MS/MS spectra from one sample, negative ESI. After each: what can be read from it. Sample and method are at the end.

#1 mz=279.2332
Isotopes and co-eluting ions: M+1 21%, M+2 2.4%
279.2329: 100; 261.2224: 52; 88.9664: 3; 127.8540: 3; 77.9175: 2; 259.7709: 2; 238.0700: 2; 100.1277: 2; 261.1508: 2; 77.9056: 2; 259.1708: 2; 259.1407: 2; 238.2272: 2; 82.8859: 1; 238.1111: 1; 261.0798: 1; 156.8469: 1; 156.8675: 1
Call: Ion C18H31O2-, likely [M-H]- of C18H32O2; structure open. RT = 78.5 min Collision energy 35.
Annotated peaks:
  m/z 261.2224 C18H29O- (H2O lost)
  m/z 279.2329 C18H31O2- precursor

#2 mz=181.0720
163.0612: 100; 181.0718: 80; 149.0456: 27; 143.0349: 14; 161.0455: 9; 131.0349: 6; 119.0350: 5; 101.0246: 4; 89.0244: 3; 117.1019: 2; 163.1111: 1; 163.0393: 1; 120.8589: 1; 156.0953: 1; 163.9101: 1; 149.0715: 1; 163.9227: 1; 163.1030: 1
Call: Likely Mannitol, OCC(O)C(O)C(O)C(O)CO or a close isomer (C6H14O6, [M-H]-). Class: Organooxygen compounds. RT = 80.4 min Collision energy 35.
Annotated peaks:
  m/z 119.0350 C4H7O4- (C2H6O2 lost)
  m/z 131.0349 C5H7O4- (CH6O2 lost)
  m/z 149.0456 C5H9O5- (CH4O lost)
  m/z 163.0612 C6H11O5- (H2O lost)
  m/z 181.0718 C6H13O6- precursor
Ranked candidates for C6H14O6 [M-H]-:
  Mannitol, OCC(O)C(O)C(O)C(O)CO (0.89)
  not listed (0.11)

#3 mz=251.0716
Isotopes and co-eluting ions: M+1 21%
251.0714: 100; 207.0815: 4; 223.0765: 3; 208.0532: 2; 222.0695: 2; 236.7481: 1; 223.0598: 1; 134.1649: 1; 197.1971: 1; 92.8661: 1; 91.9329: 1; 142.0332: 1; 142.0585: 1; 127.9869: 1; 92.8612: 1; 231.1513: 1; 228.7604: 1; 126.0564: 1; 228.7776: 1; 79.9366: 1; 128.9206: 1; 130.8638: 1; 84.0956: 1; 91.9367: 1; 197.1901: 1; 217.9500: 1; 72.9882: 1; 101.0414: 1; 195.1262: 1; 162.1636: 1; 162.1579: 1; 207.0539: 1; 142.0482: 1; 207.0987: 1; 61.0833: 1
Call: Ion C16H11O3-, likely [M-H]- of C16H12O3; structure open. RT = 77.0 min Collision energy 35.

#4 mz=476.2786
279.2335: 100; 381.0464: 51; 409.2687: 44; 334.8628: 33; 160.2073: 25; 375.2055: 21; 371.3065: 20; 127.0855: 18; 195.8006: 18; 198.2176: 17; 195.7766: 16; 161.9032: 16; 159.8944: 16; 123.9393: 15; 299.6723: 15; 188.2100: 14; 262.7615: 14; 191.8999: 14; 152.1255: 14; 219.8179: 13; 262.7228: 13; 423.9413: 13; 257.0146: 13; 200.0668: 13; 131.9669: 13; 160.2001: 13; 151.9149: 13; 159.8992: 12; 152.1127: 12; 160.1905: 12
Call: Likely the lipid LPE 18:2 (C23H44NO7P, [M-H]-). Much of the strong signal is not assigned to this ion. RT = 78.6 min Collision energy 35.

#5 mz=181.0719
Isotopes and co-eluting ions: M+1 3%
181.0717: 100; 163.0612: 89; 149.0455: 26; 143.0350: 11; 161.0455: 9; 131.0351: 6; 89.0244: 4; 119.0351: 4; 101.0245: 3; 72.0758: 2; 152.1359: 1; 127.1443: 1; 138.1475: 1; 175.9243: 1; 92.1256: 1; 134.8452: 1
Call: Likely Mannitol, OCC(O)C(O)C(O)C(O)CO or a close isomer (C6H14O6, [M-H]-). Class: Organooxygen compounds. RT = 77.3 min Collision energy 35.
Annotated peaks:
  m/z 89.0244 C3H5O3- (C3H8O3 lost)
  m/z 119.0351 C4H7O4- (C2H6O2 lost)
  m/z 131.0351 C5H7O4- (CH6O2 lost)
  m/z 149.0455 C5H9O5- (CH4O lost)
  m/z 163.0612 C6H11O5- (H2O lost)
  m/z 181.0717 C6H13O6- precursor
Ranked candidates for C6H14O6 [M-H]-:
  Mannitol, OCC(O)C(O)C(O)C(O)CO (0.89)
  not listed (0.11)

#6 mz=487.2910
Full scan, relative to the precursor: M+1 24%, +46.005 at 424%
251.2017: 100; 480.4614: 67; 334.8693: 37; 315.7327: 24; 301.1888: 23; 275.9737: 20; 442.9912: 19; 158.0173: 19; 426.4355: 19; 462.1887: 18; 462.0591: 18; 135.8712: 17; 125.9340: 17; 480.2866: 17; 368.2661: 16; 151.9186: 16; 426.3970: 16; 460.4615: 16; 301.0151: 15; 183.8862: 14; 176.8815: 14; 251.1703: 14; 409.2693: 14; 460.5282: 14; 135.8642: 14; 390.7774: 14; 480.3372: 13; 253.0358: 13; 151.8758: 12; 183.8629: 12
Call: Ion formula probably C25H43O9-. Much of the strong signal is not assigned to this ion. RT = 78.3 min Collision energy 35.

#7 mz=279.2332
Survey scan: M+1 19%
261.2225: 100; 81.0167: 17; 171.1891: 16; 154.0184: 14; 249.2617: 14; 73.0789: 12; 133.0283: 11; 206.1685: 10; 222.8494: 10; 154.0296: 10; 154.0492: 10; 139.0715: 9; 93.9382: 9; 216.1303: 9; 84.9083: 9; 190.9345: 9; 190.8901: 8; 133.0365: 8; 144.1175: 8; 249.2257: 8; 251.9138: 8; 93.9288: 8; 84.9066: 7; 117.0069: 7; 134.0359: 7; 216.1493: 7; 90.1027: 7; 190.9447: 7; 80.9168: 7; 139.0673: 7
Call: Ion C18H31O2-, likely [M-H]- of C18H32O2; structure open. RT = 79.9 min Collision energy 35.
Annotated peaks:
  m/z 206.1685 C14H22O-•
  m/z 261.2225 C18H29O- (H2O lost)

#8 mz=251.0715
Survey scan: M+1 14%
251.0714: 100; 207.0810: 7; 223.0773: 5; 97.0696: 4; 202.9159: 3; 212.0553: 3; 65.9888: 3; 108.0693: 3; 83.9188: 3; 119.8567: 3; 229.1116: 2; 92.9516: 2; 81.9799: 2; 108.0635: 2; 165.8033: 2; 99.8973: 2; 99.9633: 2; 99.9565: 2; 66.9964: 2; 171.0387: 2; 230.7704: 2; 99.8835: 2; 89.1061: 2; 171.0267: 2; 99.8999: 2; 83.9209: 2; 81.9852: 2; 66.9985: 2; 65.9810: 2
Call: Ion formula probably C16H11O3-. RT = 80.4 min Collision energy 35.

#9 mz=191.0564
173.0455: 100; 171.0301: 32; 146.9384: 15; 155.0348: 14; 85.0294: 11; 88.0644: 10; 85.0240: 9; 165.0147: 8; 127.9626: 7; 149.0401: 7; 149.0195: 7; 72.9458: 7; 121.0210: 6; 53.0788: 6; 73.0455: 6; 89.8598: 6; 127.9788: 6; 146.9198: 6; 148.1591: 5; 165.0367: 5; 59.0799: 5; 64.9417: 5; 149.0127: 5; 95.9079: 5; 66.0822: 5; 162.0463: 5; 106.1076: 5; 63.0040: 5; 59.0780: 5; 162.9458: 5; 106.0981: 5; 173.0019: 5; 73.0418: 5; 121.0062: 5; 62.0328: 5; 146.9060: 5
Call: Tentatively Quinic acid, O=C(O)C1(O)CC(O)C(O)C(O)C1 (C7H12O6, [M-H]-). RT = 77.7 min Collision energy 35.
Annotated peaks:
  m/z 85.0294 C4H5O2-
  m/z 155.0348 C7H7O4- (2 H2O lost)
  m/z 173.0455 C7H9O5- (H2O lost)
Ranked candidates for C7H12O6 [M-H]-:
  Quinic acid, O=C(O)C1(O)CC(O)C(O)C(O)C1 (0.56)
  1,2,2,3-tetrahydroxycyclohexane-1-carboxylic acid, O=C(O)C1(O)CCCC(O)C1(O)O (0.05)
  2-epi-5-epi-valiolone, O=C1CC(O)(CO)C(O)C(O)C1O (0.05)
  not listed (0.34)

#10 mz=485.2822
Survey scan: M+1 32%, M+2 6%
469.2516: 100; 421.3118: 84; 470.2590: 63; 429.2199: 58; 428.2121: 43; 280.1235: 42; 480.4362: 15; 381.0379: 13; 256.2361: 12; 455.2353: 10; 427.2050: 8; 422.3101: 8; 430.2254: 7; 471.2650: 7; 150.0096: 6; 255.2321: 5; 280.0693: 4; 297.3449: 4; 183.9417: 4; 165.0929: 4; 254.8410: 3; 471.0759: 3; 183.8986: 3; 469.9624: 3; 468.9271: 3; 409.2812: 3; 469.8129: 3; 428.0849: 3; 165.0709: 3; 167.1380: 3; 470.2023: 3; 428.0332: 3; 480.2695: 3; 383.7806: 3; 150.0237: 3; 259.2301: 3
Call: Ion formula probably C29H42O4P-. RT = 78.8 min Collision energy 35.
Annotated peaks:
  m/z 280.1235 C15H21O3P-•
  m/z 427.2050 C25H32O4P- (C4H10 lost)
  m/z 428.2121 C25H33O4P-•
  m/z 429.2199 C25H34O4P- (C4H8 lost)
  m/z 455.2353 C27H36O4P- (C2H6 lost)
  m/z 469.2516 C28H38O4P- (CH4 lost)
  m/z 470.2590 C28H39O4P-•
Ranked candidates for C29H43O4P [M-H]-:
  CC(C)(C)c1cc2c(c(C(C)(C)C)c1)OP(=O)(O)Oc1c(cc(C(C)(C)C)cc1C(C)(C)C)C2 (0.17)
  CC(C)(C)c1cc(C(c2cc(C(C)(C)C)c(O)c(C(C)(C)C)c2)=[P+]([O-])O)cc(C(C)(C)C)c1O (in silico) (0.04)
  CC(C)(C)c1cc(C(C)(C)C)c2cc1Cc1cc(c(C(C)(C)C)cc1C(C)(C)C)OP(=O)(O)O2 (0.04)
  CC(C)(C)c1c2ccc(c1C(C)(C)C)OP(=O)(O)Oc1ccc(c(C(C)(C)C)c1C(C)(C)C)C2 (0.03)
  not listed (0.72)

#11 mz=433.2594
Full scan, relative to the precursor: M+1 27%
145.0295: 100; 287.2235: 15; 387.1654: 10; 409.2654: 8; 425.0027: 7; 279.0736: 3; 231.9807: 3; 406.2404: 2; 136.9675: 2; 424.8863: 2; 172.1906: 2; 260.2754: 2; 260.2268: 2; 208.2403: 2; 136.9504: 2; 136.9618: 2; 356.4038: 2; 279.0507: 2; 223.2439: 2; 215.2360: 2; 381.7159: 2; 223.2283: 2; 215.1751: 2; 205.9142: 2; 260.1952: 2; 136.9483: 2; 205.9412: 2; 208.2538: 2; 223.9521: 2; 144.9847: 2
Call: Ion C25H37O6-, likely [M-H]- of C25H38O6; structure open. RT = 79.0 min Collision energy 35.
Annotated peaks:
  m/z 145.0295 C9H5O2-
  m/z 287.2235 C16H31O4-

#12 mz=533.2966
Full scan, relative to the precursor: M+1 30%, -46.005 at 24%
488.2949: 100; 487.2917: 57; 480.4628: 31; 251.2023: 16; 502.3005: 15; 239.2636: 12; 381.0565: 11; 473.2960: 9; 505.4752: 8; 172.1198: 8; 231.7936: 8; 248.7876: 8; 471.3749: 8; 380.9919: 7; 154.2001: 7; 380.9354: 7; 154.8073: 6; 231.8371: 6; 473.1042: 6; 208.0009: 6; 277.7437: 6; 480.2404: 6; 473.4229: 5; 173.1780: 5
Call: Ion formula probably C26H45O11-. This ion alone may not settle the call. RT = 78.2 min Collision energy 35.

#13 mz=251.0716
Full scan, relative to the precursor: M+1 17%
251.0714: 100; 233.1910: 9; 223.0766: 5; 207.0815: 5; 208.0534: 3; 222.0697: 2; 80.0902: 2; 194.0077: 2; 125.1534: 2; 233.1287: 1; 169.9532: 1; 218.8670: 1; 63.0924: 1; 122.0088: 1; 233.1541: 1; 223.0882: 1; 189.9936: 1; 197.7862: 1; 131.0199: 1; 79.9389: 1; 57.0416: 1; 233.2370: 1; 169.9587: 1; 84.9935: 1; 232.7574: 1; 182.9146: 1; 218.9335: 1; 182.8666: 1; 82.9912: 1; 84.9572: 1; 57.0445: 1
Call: Ion C16H11O3-, likely [M-H]- of C16H12O3; structure open. RT = 78.0 min Collision energy 35.

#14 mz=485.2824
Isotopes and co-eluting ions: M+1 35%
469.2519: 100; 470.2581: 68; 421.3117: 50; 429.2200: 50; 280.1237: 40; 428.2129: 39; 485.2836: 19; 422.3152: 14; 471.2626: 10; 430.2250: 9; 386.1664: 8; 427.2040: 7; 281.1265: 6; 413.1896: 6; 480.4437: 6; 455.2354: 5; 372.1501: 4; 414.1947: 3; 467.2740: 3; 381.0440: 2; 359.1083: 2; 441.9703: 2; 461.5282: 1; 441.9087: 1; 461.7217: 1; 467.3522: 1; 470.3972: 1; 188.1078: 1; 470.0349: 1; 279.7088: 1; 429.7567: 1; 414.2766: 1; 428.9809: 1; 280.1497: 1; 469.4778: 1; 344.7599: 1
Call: Ion formula probably C29H42O4P-. RT = 80.1 min Collision energy 35.
Annotated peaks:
  m/z 280.1237 C15H21O3P-•
  m/z 413.1896 C24H30O4P- (C5H12 lost)
  m/z 427.2040 C25H32O4P- (C4H10 lost)
  m/z 428.2129 C25H33O4P-•
  m/z 429.2200 C25H34O4P- (C4H8 lost)
  m/z 455.2354 C27H36O4P- (C2H6 lost)
  m/z 469.2519 C28H38O4P- (CH4 lost)
  m/z 470.2581 C28H39O4P-•
  m/z 485.2836 C29H42O4P- precursor
Ranked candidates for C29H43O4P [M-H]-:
  CC(C)(C)c1cc2c(c(C(C)(C)C)c1)OP(=O)(O)Oc1c(cc(C(C)(C)C)cc1C(C)(C)C)C2 (0.17)
  CC(C)(C)c1cc(C(c2cc(C(C)(C)C)c(O)c(C(C)(C)C)c2)=[P+]([O-])O)cc(C(C)(C)C)c1O (in silico) (0.04)
  CC(C)(C)c1cc(C(C)(C)C)c2cc1Cc1cc(c(C(C)(C)C)cc1C(C)(C)C)OP(=O)(O)O2 (0.04)
  CC(C)(C)c1c2ccc(c1C(C)(C)C)OP(=O)(O)Oc1ccc(c(C(C)(C)C)c1C(C)(C)C)C2 (0.03)
  not listed (0.72)

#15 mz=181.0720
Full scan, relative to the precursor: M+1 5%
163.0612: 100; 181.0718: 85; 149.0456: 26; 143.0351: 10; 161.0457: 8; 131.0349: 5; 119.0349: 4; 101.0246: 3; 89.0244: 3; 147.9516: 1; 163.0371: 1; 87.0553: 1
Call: Likely Mannitol, OCC(O)C(O)C(O)C(O)CO or a close isomer (C6H14O6, [M-H]-). Class: Organooxygen compounds. RT = 78.9 min Collision energy 35.
Annotated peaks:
  m/z 131.0349 C5H7O4- (CH6O2 lost)
  m/z 149.0456 C5H9O5- (CH4O lost)
  m/z 163.0612 C6H11O5- (H2O lost)
  m/z 181.0718 C6H13O6- precursor
Ranked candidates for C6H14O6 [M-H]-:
  Mannitol, OCC(O)C(O)C(O)C(O)CO (0.89)
  not listed (0.11)

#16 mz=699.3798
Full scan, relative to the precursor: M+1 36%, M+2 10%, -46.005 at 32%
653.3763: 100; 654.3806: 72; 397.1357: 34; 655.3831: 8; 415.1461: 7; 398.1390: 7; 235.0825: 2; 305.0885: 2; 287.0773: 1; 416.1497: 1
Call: Ion formula probably C32H59O16-. This ion alone may not settle the call. RT = 79.4 min Collision energy 35.
Annotated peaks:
  m/z 397.1357 C15H25O12-
  m/z 415.1461 C15H27O13-
  m/z 653.3763 C31H57O14- (CH2O2 lost)

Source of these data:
Listed for the study as a whole: Petroselinum crispum, blank sample
Acquired on: LTQ-FT (Thermo Fisher Scientific)
Run details: cultivar: Paramount; treatment: greenhouse grown, 15N labeled; organism: Petroselinum crispum
Dataset: LC-MS analysis of parsley
